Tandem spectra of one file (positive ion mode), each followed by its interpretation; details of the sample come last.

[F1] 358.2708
84.081,33.5 (C5H10N+)
86.097,7.2 (C5H12N+)
121.843,6.8
130.087,14.6 (C6H12NO2+)
142.036,6.4
154.124,6.9 (C9H16NO+)
171.149,11.4 (C9H19N2O+)
237.197,11.7 (C14H25N2O+)
300.229,100.0 (C15H30N3O3+ (loss of C3H6O))
358.270,9.3 (C18H36N3O4+ precursor)
Call: Tentative composition C18H36N3O4+. Confidence 0.50. Observed at 0.6 min.

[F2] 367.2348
110.072,33.0 (C5H8N3+)
156.077,18.7 (C6H10N3O2+)
158.958,6.1
200.116,6.0
226.857,6.2
265.204,8.7
304.204,9.5 (C17H26N3O2+ (loss of CH5NO2))
306.213,5.8
321.228,28.3 (C17H29N4O2+ (loss of CH2O2))
322.704,5.9
367.235,100.0 (C18H31N4O4+ precursor)
Call: C18H31N4O4+; most likely C18H30N4O4 as [M+H]+. No structure assigned. Likely class: Carboxylic acids and derivatives. Confidence 0.78. Observed at 0.6 min.
Possible structures for C18H30N4O4 [M+H]+ (probability): CCCCCCCCC(=O)NCCC(=O)NC(Cc1cnc[nH]1)C(=O)O, p=0.13; CCCCCCCCCC(=O)NCC(=O)NC(Cc1cnc[nH]1)C(=O)O (in silico), p=0.06; CCCCCCC(=O)NC(C(=O)NC(Cc1cnc[nH]1)C(=O)O)C(C)C (in silico), p=0.04; other, p=0.77

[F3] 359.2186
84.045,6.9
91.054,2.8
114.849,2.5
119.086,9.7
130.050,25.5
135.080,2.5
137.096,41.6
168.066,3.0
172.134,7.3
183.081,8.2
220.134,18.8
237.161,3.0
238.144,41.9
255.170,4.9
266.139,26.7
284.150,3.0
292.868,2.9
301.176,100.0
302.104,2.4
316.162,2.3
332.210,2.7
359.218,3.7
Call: Formula candidates: C17H31N2O6+ (84% of fragment height). The first would be C17H30N2O6 as [M+H]+. Assuming C17H31N2O6+: main product ions: 301.176 C14H25N2O5+, 266.139 C14H20NO4+, 255.170 C13H23N2O3+, 238.144 C13H20NO3+, 183.081 C13H11O+, 172.134 C9H18NO2+, 137.096 C9H13O+, 130.050 C5H8NO3+, 119.086 C9H11+, 84.045 C4H6NO+. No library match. Observed at 1.9 min.

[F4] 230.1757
71.930,5.3
84.960,8.0
98.918,6.1
109.101,35.7 (C8H13+)
119.086,6.4 (C9H11+)
137.097,11.0 (C9H13O+ (loss of C3H11NO2))
137.957,5.9
154.122,51.1 (C9H16NO+ (loss of C3H8O2))
155.106,7.2
166.123,24.5 (C10H16NO+ (loss of C2H8O2))
172.133,100.0 (C9H18NO2+ (loss of C3H6O))
173.117,8.6 (C9H17O3+ (loss of C3H7N))
184.133,99.9 (C10H18NO2+ (loss of C2H6O))
212.128,27.1
Call: C12H24NO3+; most likely C12H23NO3 as [M+H]+. No structure assigned. Confidence 0.74. Observed at 1.9 min.

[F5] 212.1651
71.049,15.3 (C4H7O+)
79.016,8.8
85.029,37.7 (C4H5O2+)
91.054,11.0 (C7H7+)
93.070,11.3 (C7H9+)
94.065,69.5
97.065,15.7 (C6H9O+)
107.085,10.5 (C8H11+)
119.061,100.0
119.086,24.9 (C9H11+ (loss of C3H11NO2))
133.101,20.6 (C10H13+ (loss of C2H9NO2))
135.117,38.5 (C10H15+ (loss of C2H7NO2))
137.096,21.3 (C9H13O+ (loss of C3H9NO))
149.133,20.2 (C11H17+ (loss of CH5NO2))
153.128,13.8 (C10H17O+ (loss of C2H5NO))
177.128,25.3 (C12H17O+ (loss of H2O + NH3))
188.922,11.8
194.116,27.5
195.093,25.4
195.138,55.1 (C12H19O2+ (loss of NH3))
Call: The ion is C12H22NO2+. Confidence 0.97. Observed at 2.0 min.

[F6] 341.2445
84.081,100.0 (C5H10N+)
130.086,8.9 (C6H12NO2+)
136.849,7.3
154.123,16.5 (C9H16NO+)
194.895,7.6
220.965,7.3
278.212,15.9 (C17H28NO2+ (loss of CH5NO2))
341.244,43.4 (C18H33N2O4+ precursor)
Call: Tentative composition C18H33N2O4+. Confidence 0.75. Observed at 2.1 min.

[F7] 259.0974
155.960,7.0
212.047,13.7 (C13H8O3+•)
217.992,6.4
229.050,11.5 (C13H9O4+ (loss of C2H6))
244.073,9.1 (C14H12O4+•)
259.097,100.0 (C15H15O4+ precursor)
Call: C15H15O4+; most likely C15H14O4 as [M+H]+. No structure assigned. Confidence 0.72. Observed at 2.1 min.
Possible structures for C15H14O4 [M+H]+ (probability): 5-Methoxyseselin, COc1cc2c(c3oc(=O)ccc13)C=CC(C)(C)O2, p=0.30; Xanthoxyletin, COc1c2c(cc3oc(=O)ccc13)OC(C)(C)C=C2, p=0.09; 2-but-3-en-2-yl-7-hydroxy-5-methoxynaphthalene-1,4-dione, C=CC(C)C1=CC(=O)c2c(OC)cc(O)cc2C1=O, p=0.05; Alloxanthoxyletin, COc1cc2oc(=O)ccc2c2c1C=CC(C)(C)O2, p=0.04; other, p=0.52

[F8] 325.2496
56.050,4.4 (C3H6N+)
109.101,14.4 (C8H13+)
154.123,100.0 (C9H16NO+)
171.149,81.7 (C9H19N2O+)
174.081,4.6
Call: C18H33N2O3+; most likely C18H32N2O3 as [M+H]+. No structure assigned. Confidence 0.81. Observed at 2.2 min.

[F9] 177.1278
56.050,10.2
67.055,7.2 (C5H7+)
79.055,8.0 (C6H7+ (loss of C6H10O))
81.070,14.2 (C6H9+ (loss of C6H8O))
91.055,18.9 (C7H7+ (loss of C5H10O))
93.070,18.4 (C7H9+ (loss of C5H8O))
95.049,11.7 (C6H7O+ (loss of C6H10))
97.065,8.2 (C6H9O+ (loss of C6H8))
102.055,30.7
105.070,7.6 (C8H9+ (loss of C4H8O))
107.086,11.6 (C8H11+ (loss of C4H6O))
117.070,9.3 (C9H9+ (loss of C3H8O))
119.086,22.5 (C9H11+ (loss of C3H6O))
121.065,4.6 (C8H9O+ (loss of C4H8))
131.086,9.7 (C10H11+ (loss of C2H6O))
133.101,20.0 (C10H13+ (loss of C2H4O))
135.117,25.5 (C10H15+ (loss of C2H2O))
149.133,11.1 (C11H17+ (loss of CO))
154.942,5.7
159.117,25.0 (C12H15+ (loss of H2O))
172.954,6.4
177.128,100.0 (C12H17O+ precursor)
Call: The ion is C12H17O+. Confidence 1.00. Observed at 2.4 min.

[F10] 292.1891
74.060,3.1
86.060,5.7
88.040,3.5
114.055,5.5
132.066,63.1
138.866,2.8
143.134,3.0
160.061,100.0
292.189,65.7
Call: Low-mass fragments fit 132.066 C5H10NO3+, 114.055 C5H8NO2+, 86.060 C4H8NO+. Formula: undetermined. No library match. Observed at 2.4 min.

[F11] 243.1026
84.022,4.7
93.027,3.6
168.057,6.0 (C12H8O+•)
183.081,35.3 (C13H11O+ (loss of C2H4O2))
183.903,3.8
185.060,5.8 (C12H9O2+ (loss of C3H6O))
196.052,12.6 (C13H8O2+•)
211.076,14.1 (C14H11O2+ (loss of CH4O))
212.083,3.8 (C14H12O2+•)
213.055,10.6 (C13H9O3+ (loss of C2H6))
213.899,3.5
228.079,10.8 (C14H12O3+•)
243.102,100.0 (C15H15O3+ precursor)
Call: C15H15O3+; most likely C15H14O3 as [M+H]+. No structure assigned. Confidence 0.82. Observed at 2.7 min.

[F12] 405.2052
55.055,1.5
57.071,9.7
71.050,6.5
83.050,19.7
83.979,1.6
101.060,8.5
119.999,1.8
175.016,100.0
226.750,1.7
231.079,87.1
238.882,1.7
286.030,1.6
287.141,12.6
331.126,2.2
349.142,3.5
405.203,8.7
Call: Low-mass fragments fit 101.060 C5H9O2+, 83.050 C5H7O+, 71.050 C4H7O+, 57.071 C4H9+. Formula candidates: C19H34O7P+ (83% of fragment height). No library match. Observed at 2.8 min.

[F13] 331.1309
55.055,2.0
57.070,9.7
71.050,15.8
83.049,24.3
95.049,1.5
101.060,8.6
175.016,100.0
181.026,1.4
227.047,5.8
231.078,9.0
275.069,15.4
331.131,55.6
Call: Mass differences fit C4H8 to 275.069. Formula candidates: C15H24O6P+ (100% of fragment height); C20H20NaO3+ (100% of fragment height). The first would be C15H23O6P as [M+H]+. Assuming C15H24O6P+: fragments: 275.069 C11H16O6P+, 231.078 C10H16O4P+, 227.047 C10H12O4P+, 175.016 C6H8O4P+, 101.060 C5H9O2+, 83.049 C5H7O+, 71.050 C4H7O+, 57.070 C4H9+. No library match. Observed at 4.3 min.

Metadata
Sample origin: Homo sapiens
Mass spectrometer: Q Exactive
Study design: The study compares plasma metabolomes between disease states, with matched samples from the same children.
Sample: material: blood plasma; clinical group: Kawasaki disease, acute illness; method: C18 reverse phase, positive mode, Q Exactive; extract: methanol-water 4:1
Title: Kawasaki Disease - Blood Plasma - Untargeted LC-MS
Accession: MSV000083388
